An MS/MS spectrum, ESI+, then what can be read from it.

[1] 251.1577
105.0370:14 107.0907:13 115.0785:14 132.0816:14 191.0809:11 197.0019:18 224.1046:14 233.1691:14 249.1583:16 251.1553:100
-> Formula: undetermined. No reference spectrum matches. RT = 233 s

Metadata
Source given for the study: environmental samples
Instrument: maXis
Method: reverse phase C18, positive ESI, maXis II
Material: soil swab near human cadaver
Treatment: cadaver decomposition
Setting: temperate forest facility
Dataset: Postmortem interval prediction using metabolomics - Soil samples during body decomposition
